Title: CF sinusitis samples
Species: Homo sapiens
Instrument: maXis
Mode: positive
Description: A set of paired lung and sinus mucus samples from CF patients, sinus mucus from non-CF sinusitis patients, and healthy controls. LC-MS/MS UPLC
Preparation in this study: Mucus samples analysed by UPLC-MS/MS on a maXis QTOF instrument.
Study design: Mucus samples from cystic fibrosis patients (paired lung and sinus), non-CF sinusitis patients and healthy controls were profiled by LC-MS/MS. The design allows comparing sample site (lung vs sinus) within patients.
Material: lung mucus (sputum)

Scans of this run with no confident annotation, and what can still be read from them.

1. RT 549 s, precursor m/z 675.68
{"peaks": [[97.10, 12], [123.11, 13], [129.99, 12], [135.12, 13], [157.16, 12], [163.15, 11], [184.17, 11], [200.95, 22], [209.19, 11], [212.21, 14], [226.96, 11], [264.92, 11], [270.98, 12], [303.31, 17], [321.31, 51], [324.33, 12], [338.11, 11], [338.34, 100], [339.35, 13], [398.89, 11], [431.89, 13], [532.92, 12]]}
Composition C44H87N2O2+; not identified further. This scan alone may not settle the call.

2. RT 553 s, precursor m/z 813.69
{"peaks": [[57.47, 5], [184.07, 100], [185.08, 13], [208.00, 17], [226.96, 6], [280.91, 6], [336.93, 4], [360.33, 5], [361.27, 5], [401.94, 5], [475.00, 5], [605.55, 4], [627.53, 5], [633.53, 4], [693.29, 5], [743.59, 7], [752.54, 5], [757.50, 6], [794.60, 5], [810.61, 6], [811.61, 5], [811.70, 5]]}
Likely formula C47H93N2O6P ([M+H]+, ion C47H94N2O6P+). This scan alone may not settle the call. (p = 0.71)

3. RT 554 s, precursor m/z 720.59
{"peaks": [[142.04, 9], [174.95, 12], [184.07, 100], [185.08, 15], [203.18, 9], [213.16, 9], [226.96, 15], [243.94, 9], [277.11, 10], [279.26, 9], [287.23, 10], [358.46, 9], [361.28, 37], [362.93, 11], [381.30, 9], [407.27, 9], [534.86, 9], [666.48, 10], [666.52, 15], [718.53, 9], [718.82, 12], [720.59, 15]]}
Tentative composition C40H83NO7P+. This scan alone may not settle the call.

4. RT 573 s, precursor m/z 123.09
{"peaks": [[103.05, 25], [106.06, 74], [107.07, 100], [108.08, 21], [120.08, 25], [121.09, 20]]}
Tentative composition C7H11N2+. This scan alone may not settle the call.

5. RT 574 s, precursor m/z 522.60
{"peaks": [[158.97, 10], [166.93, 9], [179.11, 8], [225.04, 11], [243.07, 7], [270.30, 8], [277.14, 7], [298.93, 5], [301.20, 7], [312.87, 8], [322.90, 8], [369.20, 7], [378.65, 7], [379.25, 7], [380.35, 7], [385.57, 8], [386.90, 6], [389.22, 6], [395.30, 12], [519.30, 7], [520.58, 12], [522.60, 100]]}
Tentative composition C36H76N+. This scan alone may not settle the call.

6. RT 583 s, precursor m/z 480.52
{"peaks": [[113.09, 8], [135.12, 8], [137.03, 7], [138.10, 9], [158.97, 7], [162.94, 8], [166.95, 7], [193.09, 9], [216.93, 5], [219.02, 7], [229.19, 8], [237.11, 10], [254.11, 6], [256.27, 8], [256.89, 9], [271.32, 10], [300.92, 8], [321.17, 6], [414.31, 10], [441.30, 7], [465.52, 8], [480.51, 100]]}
Tentative composition C32H66NO+. This scan alone may not settle the call.

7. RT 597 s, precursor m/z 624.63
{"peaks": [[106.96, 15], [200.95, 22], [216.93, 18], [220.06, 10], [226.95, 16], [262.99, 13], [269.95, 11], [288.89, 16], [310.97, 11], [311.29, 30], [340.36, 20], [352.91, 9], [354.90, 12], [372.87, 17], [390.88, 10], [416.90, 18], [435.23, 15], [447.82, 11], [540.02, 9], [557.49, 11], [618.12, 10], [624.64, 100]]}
Tentative composition C40H82NO3+. This scan alone may not settle the call.

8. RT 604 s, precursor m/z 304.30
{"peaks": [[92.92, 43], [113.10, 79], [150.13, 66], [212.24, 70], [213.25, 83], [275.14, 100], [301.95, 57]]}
Composition C21H38N+; not identified further. This scan alone may not settle the call.

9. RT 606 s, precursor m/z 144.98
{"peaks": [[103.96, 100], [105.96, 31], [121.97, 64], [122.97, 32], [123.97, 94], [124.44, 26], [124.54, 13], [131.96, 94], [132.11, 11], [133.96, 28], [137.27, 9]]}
Tentative composition C5H2N2NaS+. This spectrum alone may not be enough to confirm it.

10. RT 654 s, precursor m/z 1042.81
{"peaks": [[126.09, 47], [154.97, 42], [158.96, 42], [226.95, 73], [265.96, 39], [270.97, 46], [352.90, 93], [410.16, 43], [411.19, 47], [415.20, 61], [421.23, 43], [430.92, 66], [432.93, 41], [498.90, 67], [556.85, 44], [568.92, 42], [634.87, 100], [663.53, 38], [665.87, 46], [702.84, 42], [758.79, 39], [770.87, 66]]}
Tentative composition C64H109NNaO8+. Another ion of the same compound would help confirm this.

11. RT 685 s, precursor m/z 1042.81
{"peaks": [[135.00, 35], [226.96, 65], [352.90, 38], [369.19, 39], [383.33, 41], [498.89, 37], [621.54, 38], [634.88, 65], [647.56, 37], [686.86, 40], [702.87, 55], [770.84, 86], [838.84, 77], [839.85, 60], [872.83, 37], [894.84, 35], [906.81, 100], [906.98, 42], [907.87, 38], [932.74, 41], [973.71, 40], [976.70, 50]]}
Tentative composition C64H109NNaO8+. Another ion of the same compound would help confirm this.

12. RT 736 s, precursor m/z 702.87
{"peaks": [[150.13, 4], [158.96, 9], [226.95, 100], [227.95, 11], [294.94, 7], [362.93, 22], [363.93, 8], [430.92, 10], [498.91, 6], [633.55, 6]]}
Likely salt cluster ion: C7H14O21P2Na9+. This scan alone may not settle the call. (p = 0.67)

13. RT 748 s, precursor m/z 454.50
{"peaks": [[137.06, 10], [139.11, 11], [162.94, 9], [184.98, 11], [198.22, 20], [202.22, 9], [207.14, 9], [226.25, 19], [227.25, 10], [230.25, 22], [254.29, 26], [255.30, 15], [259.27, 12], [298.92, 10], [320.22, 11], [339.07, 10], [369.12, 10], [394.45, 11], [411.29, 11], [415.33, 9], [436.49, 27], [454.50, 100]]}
Tentative composition C30H64NO+. This scan alone may not settle the call.

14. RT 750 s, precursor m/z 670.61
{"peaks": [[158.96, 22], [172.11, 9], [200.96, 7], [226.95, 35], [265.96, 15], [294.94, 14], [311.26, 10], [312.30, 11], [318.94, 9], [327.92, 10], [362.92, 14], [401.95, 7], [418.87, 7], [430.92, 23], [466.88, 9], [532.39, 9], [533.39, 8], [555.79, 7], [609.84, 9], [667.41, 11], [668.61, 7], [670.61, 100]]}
Tentative composition C42H81NNaO3+. Another ion of the same compound would help confirm this.

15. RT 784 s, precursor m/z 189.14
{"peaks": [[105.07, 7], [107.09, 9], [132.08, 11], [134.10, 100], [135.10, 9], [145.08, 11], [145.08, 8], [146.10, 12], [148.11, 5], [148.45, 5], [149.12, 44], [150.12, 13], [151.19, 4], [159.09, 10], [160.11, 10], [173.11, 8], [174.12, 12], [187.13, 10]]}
Composition C12H17N2+; not identified further. This scan alone may not settle the call.
